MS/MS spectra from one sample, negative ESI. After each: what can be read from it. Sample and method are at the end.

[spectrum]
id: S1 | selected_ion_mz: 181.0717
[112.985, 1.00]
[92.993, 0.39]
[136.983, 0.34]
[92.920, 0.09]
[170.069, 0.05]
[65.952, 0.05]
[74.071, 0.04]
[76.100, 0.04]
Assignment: Ion formula probably C6H13O6-. Much of the strong signal is not assigned to this ion. Retention 426 s. CE 35.

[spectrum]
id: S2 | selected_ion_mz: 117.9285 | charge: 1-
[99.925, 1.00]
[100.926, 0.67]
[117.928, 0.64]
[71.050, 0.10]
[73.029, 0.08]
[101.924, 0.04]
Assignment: Likely inorganic or metal-containing ion. Confidence 0.80. Retention 426 s. CE 35.

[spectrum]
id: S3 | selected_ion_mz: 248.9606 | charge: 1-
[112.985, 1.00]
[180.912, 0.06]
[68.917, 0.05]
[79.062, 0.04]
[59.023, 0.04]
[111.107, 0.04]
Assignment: Likely inorganic or metal-containing ion. A better scan would help confirm this. Confidence 0.78. Retention 427 s. CE 35.

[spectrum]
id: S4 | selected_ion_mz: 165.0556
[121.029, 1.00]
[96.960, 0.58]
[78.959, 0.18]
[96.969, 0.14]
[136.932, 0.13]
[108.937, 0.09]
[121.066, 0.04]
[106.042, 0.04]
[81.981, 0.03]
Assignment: Composition C9H9O3-; not identified further. Much of the strong signal is not assigned to this ion. The spectrum may be mixed. Retention 427 s. CE 35.

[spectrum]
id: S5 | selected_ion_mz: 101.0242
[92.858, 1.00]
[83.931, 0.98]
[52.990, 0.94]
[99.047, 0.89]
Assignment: Ion formula probably C4H5O3-. May be an in-source fragment. The spectrum may be mixed. Retention 427 s. CE 35.

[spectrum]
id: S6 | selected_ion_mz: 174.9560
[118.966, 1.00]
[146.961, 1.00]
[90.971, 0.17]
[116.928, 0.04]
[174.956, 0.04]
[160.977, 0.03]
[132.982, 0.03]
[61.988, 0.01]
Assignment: Reads as calcium adduct ion (CaC3H3O6-). Confidence 0.89. Retention 428 s. CE 35.

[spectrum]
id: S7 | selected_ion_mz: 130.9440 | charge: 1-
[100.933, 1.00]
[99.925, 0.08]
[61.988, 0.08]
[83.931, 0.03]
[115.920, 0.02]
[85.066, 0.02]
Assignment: Likely inorganic or metal-containing ion. Confidence 0.80. Retention 428 s. CE 35.

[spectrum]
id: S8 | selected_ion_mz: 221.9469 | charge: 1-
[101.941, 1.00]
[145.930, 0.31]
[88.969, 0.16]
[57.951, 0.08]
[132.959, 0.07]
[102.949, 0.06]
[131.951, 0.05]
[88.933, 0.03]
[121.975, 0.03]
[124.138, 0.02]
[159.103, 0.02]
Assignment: Likely inorganic or metal-containing ion. Confidence 0.80. Retention 428 s. CE 35.

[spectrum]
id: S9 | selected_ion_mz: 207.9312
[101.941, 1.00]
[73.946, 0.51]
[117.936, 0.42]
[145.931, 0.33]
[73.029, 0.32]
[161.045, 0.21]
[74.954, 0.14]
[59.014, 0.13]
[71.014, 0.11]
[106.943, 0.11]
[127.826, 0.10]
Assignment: Likely inorganic or metal-containing ion. Confidence 0.80. Retention 428 s. CE 35.

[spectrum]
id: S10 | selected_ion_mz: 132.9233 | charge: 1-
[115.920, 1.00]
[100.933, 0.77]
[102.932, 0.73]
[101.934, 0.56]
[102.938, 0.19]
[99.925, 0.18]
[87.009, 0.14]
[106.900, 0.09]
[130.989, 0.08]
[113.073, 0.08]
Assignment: Likely inorganic or metal-containing ion. Confidence 0.80. Retention 428 s. CE 35.

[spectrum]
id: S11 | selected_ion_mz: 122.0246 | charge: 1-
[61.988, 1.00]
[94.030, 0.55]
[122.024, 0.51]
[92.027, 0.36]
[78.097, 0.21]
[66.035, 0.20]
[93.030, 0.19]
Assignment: Ion formula probably C6H4NO2-. Retention 428 s. CE 35.

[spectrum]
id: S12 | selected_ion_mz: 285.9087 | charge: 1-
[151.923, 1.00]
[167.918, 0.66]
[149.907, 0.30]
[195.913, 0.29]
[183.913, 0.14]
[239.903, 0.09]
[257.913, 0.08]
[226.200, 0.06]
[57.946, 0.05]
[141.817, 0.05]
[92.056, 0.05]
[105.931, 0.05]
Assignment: Likely inorganic or metal-containing ion. Confidence 0.80. Retention 429 s. CE 35.

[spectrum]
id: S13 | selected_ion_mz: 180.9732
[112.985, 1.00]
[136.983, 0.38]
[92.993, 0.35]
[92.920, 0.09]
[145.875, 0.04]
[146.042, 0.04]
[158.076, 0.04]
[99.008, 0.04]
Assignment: [M-H+HCOONa]- of C2HF3O2, probably Trifluoroacetic acid, O=C(O)C(F)(F)F. This ion alone may not settle the call. Confidence 0.72. The spectrum may be mixed. Retention 430 s. CE 35.
Assigned peaks: 136.983 C2HF3NaO2-; 112.985 C2F3O2-

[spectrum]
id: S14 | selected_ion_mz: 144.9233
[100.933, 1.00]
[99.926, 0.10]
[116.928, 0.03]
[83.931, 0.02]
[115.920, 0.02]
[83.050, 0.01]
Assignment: Likely inorganic or metal-containing ion. Confidence 0.80. Retention 430 s. CE 35.

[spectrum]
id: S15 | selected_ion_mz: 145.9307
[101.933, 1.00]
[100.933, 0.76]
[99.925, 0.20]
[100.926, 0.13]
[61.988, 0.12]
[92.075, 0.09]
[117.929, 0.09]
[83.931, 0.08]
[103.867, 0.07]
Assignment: Likely inorganic or metal-containing ion. Confidence 0.80. Retention 430 s. CE 35.

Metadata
Organism or sample type: Homo sapiens
Instrument: Thermo Fusion Tribrid Orbitrap
Run details: treatment: before FMT-AID; material: colon biopsy; clinical group: ulcerative colitis; chromatography: Reversed phase; ACQUITY UPLC CSH C18 (100 x 1 mm, 1.7 um); factor: Pre-FMT; sample source: Biopsy
Title: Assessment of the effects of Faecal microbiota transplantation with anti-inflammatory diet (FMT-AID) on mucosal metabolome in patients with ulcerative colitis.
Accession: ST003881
